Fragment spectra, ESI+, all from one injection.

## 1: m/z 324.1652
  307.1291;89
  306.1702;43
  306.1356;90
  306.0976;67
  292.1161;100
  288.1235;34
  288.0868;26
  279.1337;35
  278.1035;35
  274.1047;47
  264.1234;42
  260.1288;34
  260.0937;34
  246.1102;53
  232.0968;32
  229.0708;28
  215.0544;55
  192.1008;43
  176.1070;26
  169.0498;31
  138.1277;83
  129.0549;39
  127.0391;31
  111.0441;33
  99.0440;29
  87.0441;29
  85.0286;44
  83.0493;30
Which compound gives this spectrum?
Best ion formula, uncertain: C13H26NO8+. This spectrum alone may not be enough to confirm it. Observed at 3.3 min.

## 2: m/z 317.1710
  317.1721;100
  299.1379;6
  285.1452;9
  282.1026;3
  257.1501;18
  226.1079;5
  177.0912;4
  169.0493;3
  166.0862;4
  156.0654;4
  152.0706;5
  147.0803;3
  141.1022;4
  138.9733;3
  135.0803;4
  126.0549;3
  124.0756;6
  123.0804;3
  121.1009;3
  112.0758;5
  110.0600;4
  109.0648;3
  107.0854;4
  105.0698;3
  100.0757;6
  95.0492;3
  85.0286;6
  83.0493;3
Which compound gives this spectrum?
Best ion formula, uncertain: C14H25N2O6+. Observed at 3.3 min.
Assigned peaks: 83.0493 C5H7O+ | 85.0286 C4H5O2+ | 95.0492 C6H7O+ | 100.0757 C5H10NO+ | 105.0698 C8H9+ | 107.0854 C8H11+ | 109.0648 C7H9O+ | 110.0600 C6H8NO+ | 112.0758 C6H10NO+ | 121.1009 C9H13+ | 123.0804 C8H11O+ | 124.0756 C7H10NO+ | 126.0549 C6H8NO2+ | 135.0803 C9H11O+ | 141.1022 C7H13N2O+ | 147.0803 C10H11O+ | 152.0706 C8H10NO2+ | 156.0654 C7H10NO3+ | 166.0862 C9H12NO2+ | 169.0493 C8H9O4+ | 177.0912 C11H13O2+ | 226.1079 C11H16NO4+ loss of C3H9NO2 | 257.1501 C12H21N2O4+ loss of C2H4O2 | 285.1452 C13H21N2O5+ loss of CH4O | 317.1721 precursor

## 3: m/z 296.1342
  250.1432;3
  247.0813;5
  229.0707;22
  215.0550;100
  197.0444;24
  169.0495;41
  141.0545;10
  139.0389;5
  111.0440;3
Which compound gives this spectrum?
Ion C11H22NO8+, likely [M+NH4]+ of C11H18O8; structure open. Observed at 3.3 min.
Assigned peaks: 139.0389 C7H7O3+ | 141.0545 C7H9O3+ | 169.0495 C8H9O4+ | 197.0444 C9H9O5+ loss of C2H13NO3 | 215.0550 C9H11O6+ loss of C2H11NO2 | 229.0707 C10H13O6+ loss of CH9NO2 | 247.0813 C10H15O7+ loss of CH7NO

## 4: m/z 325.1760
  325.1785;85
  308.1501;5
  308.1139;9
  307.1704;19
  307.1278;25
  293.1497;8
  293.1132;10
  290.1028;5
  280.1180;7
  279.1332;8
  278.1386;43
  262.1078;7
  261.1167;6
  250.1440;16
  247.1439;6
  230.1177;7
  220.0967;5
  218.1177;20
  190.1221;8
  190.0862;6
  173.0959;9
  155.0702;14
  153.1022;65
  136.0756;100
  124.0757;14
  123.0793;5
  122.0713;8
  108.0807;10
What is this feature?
Mass differences fit C2H5NO2 to 250.1440. Ranked ion formulas (unconfirmed): C16H25N2O5+ (78% of fragment height). The first would be C16H24N2O5 as [M+H]+. If C16H25N2O5+: fragment formulas: 308.1501 C16H22NO5+, 293.1497 C15H21N2O4+, 280.1180 C14H18NO5+, 279.1332 C14H19N2O4+, 278.1386 C15H20NO4+, 262.1078 C14H16NO4+, 250.1440 C14H20NO3+, 247.1439 C14H19N2O2+, 230.1177 C14H16NO2+, 220.0967 C12H14NO3+, 218.1177 C13H16NO2+, 190.1221 C12H16NO+, 190.0862 C11H12NO2+, 173.0959 C12H13O+, 155.0702 C8H11O3+, 153.1022 C8H13N2O+, 136.0756 C8H10NO+, 124.0757 C7H10NO+, 108.0807 C7H10N+. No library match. Observed at 3.1 min.

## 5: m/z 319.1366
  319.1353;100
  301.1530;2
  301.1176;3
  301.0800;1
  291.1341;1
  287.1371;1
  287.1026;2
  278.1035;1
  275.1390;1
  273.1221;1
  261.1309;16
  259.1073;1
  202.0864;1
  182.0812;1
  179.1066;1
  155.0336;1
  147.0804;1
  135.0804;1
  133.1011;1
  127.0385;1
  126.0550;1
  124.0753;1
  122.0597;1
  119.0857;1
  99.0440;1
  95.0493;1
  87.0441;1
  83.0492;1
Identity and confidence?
Best ion formula, uncertain: C12H24NaO8+. Observed at 3.0 min.
Assigned peaks: 83.0492 C5H7O+ | 95.0493 C6H7O+ | 99.0440 C5H7O2+ | 119.0857 C9H11+ | 127.0385 C6H7O3+ | 133.1011 C10H13+ | 155.0336 C7H7O4+ | 261.1309 C10H22NaO6+ loss of C2H2O2 | 319.1353 precursor

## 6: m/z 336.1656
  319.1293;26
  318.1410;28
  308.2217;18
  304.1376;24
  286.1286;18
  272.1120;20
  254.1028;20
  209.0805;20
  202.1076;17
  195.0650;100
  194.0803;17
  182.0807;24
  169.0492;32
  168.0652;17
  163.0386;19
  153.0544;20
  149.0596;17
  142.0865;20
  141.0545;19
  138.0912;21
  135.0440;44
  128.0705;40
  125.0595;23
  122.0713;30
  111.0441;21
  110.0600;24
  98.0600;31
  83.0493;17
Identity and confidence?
Reads as calcium adduct ion (CaC9H29N4O5Na+). Observed at 2.9 min.

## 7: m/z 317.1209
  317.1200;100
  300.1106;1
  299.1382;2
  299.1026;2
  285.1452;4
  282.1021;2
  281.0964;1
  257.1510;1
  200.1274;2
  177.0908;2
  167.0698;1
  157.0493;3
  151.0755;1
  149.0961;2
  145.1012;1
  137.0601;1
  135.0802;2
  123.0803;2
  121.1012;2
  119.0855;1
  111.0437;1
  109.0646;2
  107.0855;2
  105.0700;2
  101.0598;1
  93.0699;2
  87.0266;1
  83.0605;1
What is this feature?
Ion C12H22NaO8+, likely [M+Na]+ of C12H22O8; structure open. This ion alone may not settle the call. Observed at 3.2 min.
Assigned peaks: 93.0699 C7H9+ | 101.0598 C5H9O2+ | 105.0700 C8H9+ | 107.0855 C8H11+ | 109.0646 C7H9O+ | 111.0437 C6H7O2+ | 119.0855 C9H11+ | 121.1012 C9H13+ | 123.0803 C8H11O+ | 135.0802 C9H11O+ | 137.0601 C8H9O2+ | 145.1012 C11H13+ | 149.0961 C10H13O+ | 151.0755 C9H11O2+ | 157.0493 C7H9O4+ | 167.0698 C9H11O3+ | 177.0908 C11H13O2+ | 317.1200 precursor

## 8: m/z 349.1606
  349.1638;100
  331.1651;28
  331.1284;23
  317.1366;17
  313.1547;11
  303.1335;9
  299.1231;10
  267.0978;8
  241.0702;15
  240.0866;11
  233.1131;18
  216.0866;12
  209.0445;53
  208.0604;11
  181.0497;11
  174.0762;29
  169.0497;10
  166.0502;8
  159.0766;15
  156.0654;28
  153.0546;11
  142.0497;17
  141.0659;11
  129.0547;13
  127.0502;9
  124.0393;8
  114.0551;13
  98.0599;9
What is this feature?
By mass alone: 174.0762 C7H12NO4+, 169.0497 C8H9O4+, 159.0766 C6H11N2O3+, 156.0654 C7H10NO3+, 153.0546 C8H9O3+, 142.0497 C6H8NO3+, 141.0659 C6H9N2O2+, 129.0547 C6H9O3+, 127.0502 C5H7N2O2+, 124.0393 C6H6NO2+, 114.0551 C5H8NO2+, 98.0599 C5H8NO+. No confident formula. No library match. Observed at 2.9 min.

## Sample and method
Source given for the study: environmental samples
Acquired on: Q Exactive
Preparation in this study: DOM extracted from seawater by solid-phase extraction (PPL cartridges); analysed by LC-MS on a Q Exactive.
Sample: method: Q Exactive LC-MS; extract: solid-phase extraction (PPL); setting: coral reef; material: coral reef seawater dissolved organic matter
Title: DOM - Curacao Coral Reef
Tags: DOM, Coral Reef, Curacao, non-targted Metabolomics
